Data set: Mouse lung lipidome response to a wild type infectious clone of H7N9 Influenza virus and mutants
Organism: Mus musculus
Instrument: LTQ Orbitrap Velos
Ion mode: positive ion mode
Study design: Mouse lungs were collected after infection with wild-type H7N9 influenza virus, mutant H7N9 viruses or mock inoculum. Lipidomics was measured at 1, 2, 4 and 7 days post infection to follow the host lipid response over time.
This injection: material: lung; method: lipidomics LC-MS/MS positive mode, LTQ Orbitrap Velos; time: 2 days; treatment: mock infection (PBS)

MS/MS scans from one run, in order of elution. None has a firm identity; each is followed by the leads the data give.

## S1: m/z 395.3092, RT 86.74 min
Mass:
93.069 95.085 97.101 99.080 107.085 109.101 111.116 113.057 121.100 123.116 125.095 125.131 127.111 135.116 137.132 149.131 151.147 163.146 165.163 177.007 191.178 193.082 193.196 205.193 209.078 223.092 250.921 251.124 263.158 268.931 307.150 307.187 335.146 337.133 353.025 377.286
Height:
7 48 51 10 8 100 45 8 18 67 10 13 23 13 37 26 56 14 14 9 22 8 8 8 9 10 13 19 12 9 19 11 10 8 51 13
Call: Low-mass fragments fit 165.163 C12H21+, 151.147 C11H19+, 149.131 C11H17+, 137.132 C10H17+, 135.116 C10H15+, 127.111 C8H15O+, 123.116 C9H15+, 121.100 C9H13+, 111.116 C8H15+, 109.101 C8H13+, 107.085 C8H11+, 99.080 C6H11O+, 97.101 C7H13+, 95.085 C7H11+, 93.069 C7H9+. No formula scored well. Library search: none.

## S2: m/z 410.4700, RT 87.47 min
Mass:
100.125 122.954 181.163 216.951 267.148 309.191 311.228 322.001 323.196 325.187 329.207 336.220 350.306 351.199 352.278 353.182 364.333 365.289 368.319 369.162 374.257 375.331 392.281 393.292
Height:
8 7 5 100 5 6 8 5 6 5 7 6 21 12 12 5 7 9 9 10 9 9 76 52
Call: Ion formula probably C28H60N+. A better scan would help confirm this.

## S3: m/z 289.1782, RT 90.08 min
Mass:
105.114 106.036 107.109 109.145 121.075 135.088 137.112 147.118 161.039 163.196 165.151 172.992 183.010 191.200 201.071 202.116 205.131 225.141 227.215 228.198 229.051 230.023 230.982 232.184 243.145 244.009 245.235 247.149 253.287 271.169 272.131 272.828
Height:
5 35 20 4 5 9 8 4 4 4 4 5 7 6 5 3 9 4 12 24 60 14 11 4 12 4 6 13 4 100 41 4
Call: Ion formula probably C18H25O3+. Some main peaks are unassigned, so the spectrum may be mixed.
